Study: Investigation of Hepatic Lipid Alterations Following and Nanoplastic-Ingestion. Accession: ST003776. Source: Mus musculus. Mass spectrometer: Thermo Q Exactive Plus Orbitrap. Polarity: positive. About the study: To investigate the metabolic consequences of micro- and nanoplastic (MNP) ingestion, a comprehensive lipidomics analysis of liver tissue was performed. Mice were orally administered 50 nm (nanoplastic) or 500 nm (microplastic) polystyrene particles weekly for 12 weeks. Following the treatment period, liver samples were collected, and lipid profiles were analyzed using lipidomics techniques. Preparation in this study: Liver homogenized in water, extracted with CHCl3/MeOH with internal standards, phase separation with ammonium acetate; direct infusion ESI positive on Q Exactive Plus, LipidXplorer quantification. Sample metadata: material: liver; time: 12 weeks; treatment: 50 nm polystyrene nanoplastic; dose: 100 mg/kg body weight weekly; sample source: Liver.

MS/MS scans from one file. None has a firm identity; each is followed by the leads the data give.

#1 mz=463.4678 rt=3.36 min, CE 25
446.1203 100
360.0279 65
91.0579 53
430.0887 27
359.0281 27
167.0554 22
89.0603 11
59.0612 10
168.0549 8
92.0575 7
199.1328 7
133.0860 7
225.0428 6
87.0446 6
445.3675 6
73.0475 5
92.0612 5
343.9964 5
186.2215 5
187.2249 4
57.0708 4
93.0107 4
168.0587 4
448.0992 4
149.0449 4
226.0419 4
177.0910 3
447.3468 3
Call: Small ions: 89.0603 C4H9O2+, 87.0446 C4H7O2+, 59.0612 C2H7N2+. No formula scored well. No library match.

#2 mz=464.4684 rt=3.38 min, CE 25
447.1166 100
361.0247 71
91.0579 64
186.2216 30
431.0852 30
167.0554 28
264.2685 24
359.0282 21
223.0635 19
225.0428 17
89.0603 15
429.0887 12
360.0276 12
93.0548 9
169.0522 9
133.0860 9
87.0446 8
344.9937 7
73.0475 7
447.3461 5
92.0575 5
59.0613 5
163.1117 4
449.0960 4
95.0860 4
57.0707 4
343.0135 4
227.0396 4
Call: Small ions: 169.0522 C9H5N4+, 89.0603 C4H9O2+, 87.0446 C4H7O2+. No formula scored well. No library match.

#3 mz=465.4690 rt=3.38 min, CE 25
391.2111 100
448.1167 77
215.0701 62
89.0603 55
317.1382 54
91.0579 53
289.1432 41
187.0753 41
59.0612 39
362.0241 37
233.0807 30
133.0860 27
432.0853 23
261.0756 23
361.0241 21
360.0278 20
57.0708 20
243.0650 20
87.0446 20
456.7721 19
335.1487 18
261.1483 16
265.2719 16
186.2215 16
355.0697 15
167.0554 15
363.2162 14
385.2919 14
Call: Small ions: 89.0603 C4H9O2+, 87.0446 C4H7O2+, 59.0612 C2H7N2+. No formula scored well. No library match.

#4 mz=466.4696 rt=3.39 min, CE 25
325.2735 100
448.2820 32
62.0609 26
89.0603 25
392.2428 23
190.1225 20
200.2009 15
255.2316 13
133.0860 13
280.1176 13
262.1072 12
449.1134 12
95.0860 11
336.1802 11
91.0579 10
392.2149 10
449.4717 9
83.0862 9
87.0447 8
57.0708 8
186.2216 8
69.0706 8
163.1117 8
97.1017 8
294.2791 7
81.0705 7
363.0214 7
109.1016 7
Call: Small ions: 109.1016 C8H13+, 97.1017 C7H13+, 95.0860 C7H11+, 89.0603 C4H9O2+, 87.0447 C4H7O2+, 83.0862 C6H11+, 81.0705 C6H9+, 69.0706 C5H9+, 62.0609 C2H8NO+. No formula scored well. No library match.

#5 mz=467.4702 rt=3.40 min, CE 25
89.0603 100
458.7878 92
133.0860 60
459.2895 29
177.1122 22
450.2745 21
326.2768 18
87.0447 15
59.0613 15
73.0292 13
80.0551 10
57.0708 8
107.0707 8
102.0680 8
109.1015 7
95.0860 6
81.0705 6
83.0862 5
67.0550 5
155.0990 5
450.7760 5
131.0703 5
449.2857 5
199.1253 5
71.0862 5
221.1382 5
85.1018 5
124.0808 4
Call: Small ions: 109.1015 C8H13+, 107.0707 C4H11O3+, 95.0860 C7H11+, 89.0603 C4H9O2+, 87.0447 C4H7O2+, 83.0862 C6H11+, 81.0705 C6H9+, 73.0292 C3H5O2+, 67.0550 C5H7+, 59.0613 C2H7N2+. No formula scored well. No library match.

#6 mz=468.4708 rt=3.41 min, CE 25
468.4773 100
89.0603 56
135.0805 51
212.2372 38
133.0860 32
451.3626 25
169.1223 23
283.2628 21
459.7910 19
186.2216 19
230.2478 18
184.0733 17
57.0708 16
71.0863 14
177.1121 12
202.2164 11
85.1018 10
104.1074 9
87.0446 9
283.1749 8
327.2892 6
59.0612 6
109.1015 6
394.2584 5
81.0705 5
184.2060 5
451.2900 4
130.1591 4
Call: Small ions: 109.1015 C8H13+, 104.1074 C5H14NO+, 89.0603 C4H9O2+, 87.0446 C4H7O2+, 85.1018 C6H13+, 81.0705 C6H9+, 71.0863 C5H11+, 59.0612 C2H7N2+. No formula scored well. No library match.

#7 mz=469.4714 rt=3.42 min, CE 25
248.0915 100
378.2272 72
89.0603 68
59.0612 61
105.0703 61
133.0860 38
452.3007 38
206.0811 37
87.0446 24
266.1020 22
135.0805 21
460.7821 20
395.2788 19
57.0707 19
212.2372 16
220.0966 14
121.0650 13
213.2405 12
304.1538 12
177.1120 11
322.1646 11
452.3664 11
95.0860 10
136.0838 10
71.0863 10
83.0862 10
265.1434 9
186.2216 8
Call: Small ions: 105.0703 C8H9+, 95.0860 C7H11+, 89.0603 C4H9O2+, 87.0446 C4H7O2+, 83.0862 C6H11+, 71.0863 C5H11+, 59.0612 C2H7N2+, 57.0707 C4H9+. No formula scored well. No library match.

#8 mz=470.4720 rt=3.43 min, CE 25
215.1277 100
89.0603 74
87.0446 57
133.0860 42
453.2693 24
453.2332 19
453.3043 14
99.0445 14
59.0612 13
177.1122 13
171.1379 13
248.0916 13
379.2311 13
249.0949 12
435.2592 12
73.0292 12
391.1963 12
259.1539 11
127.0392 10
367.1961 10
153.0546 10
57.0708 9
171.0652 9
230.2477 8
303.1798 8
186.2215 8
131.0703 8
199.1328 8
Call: Small ions: 99.0445 C5H7O2+, 89.0603 C4H9O2+, 87.0446 C4H7O2+, 73.0292 C3H5O2+, 59.0612 C2H7N2+, 57.0708 C4H9+. No formula scored well. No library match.

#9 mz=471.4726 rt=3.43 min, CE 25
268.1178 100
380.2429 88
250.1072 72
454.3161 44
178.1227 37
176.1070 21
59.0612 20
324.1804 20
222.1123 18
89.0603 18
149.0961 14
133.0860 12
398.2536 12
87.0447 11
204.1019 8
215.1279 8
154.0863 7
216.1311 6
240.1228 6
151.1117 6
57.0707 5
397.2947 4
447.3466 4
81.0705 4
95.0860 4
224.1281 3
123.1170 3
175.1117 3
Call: Small ions: 89.0603 C4H9O2+, 87.0447 C4H7O2+, 59.0612 C2H7N2+. No formula scored well. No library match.

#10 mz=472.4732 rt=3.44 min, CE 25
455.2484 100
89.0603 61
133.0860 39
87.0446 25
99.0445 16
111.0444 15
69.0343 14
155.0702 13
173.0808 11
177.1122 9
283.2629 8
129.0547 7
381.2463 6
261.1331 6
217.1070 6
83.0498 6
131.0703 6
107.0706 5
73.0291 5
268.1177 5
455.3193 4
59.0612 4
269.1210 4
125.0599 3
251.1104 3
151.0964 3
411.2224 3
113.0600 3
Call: Small ions: 111.0444 C6H7O2+, 107.0706 C4H11O3+, 99.0445 C5H7O2+, 89.0603 C4H9O2+, 87.0446 C4H7O2+, 83.0498 C5H7O+, 73.0291 C3H5O2+, 69.0343 C4H5O+. No formula scored well. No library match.

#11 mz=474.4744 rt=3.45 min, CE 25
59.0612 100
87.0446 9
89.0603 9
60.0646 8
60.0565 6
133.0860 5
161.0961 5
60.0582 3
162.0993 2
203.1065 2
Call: Small ions: 89.0603 C4H9O2+, 87.0446 C4H7O2+, 59.0612 C2H7N2+. No formula scored well. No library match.

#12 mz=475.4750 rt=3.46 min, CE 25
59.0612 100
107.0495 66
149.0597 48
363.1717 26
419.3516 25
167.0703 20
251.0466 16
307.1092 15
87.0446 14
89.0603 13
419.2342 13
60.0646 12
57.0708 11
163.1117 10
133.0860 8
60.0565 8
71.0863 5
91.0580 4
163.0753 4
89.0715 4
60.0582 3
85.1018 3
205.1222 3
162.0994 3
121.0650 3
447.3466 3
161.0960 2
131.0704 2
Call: Small ions: 107.0495 C7H7O+, 89.0603 C4H9O2+, 87.0446 C4H7O2+, 71.0863 C5H11+, 59.0612 C2H7N2+. No formula scored well. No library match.

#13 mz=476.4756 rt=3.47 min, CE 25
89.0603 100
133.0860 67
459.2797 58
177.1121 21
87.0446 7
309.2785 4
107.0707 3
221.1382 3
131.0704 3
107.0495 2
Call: Small ions: 89.0603 C4H9O2+, 87.0446 C4H7O2+. No formula scored well. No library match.

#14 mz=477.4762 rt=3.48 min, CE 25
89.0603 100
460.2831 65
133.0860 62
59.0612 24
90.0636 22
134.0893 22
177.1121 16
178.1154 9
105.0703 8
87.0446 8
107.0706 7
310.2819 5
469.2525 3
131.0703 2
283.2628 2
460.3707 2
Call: Small ions: 107.0706 C4H11O3+, 105.0703 C8H9+, 89.0603 C4H9O2+, 87.0446 C4H7O2+, 59.0612 C2H7N2+. No formula scored well. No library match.

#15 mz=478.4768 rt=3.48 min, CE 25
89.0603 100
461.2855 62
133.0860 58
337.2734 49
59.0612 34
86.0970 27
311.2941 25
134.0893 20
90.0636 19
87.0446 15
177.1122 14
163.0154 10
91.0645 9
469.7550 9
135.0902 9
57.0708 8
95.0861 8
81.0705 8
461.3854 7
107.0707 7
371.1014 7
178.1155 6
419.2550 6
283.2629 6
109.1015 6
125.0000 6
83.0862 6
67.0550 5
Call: Small ions: 109.1015 C8H13+, 107.0707 C4H11O3+, 95.0861 C7H11+, 89.0603 C4H9O2+, 87.0446 C4H7O2+, 86.0970 C5H12N+, 83.0862 C6H11+, 81.0705 C6H9+, 67.0550 C5H7+, 59.0612 C2H7N2+. No formula scored well. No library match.

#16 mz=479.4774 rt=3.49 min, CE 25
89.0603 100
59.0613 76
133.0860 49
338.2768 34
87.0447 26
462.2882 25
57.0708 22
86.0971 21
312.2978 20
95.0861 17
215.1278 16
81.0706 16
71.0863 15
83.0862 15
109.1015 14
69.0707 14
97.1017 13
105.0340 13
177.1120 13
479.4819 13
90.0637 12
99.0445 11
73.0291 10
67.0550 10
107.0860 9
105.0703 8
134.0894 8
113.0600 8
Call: Small ions: 113.0600 C6H9O2+, 109.1015 C8H13+, 107.0860 C8H11+, 105.0703 C8H9+, 105.0340 C7H5O+, 99.0445 C5H7O2+, 97.1017 C7H13+, 95.0861 C7H11+, 89.0603 C4H9O2+, 87.0447 C4H7O2+, 86.0971 C5H12N+, 83.0862 C6H11+, 81.0706 C6H9+, 73.0291 C3H5O2+, 71.0863 C5H11+, 69.0707 C5H9+, 67.0550 C5H7+, 59.0613 C2H7N2+. No formula scored well. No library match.

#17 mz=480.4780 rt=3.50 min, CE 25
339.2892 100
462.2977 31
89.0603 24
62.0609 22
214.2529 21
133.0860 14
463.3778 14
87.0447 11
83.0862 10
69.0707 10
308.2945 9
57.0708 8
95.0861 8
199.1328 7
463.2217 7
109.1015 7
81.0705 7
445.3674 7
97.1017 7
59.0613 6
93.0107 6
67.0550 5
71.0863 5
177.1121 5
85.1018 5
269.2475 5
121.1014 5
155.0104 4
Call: Small ions: 109.1015 C8H13+, 97.1017 C7H13+, 95.0861 C7H11+, 89.0603 C4H9O2+, 87.0447 C4H7O2+, 83.0862 C6H11+, 81.0705 C6H9+, 71.0863 C5H11+, 69.0707 C5H9+, 67.0550 C5H7+, 62.0609 C2H8NO+, 59.0613 C2H7N2+. No formula scored well. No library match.

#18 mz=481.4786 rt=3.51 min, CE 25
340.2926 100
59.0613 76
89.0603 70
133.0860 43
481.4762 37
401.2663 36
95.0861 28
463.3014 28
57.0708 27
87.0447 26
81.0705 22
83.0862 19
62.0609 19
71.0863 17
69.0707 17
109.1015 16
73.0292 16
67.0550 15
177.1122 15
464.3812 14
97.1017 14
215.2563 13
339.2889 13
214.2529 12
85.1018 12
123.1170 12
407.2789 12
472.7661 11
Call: Small ions: 109.1015 C8H13+, 97.1017 C7H13+, 95.0861 C7H11+, 89.0603 C4H9O2+, 87.0447 C4H7O2+, 85.1018 C6H13+, 83.0862 C6H11+, 81.0705 C6H9+, 73.0292 C3H5O2+, 71.0863 C5H11+, 69.0707 C5H9+, 67.0550 C5H7+, 62.0609 C2H8NO+. No formula scored well. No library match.

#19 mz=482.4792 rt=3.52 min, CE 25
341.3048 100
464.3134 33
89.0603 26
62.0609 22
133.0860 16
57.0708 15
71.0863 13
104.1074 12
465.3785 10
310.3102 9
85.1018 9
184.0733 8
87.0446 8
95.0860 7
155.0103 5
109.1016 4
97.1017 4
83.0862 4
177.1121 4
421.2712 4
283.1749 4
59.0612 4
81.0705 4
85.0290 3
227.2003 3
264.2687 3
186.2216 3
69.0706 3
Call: Small ions: 104.1074 C5H14NO+, 95.0860 C7H11+, 89.0603 C4H9O2+, 87.0446 C4H7O2+, 85.1018 C6H13+, 71.0863 C5H11+, 62.0609 C2H8NO+, 57.0708 C4H9+. No formula scored well. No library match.
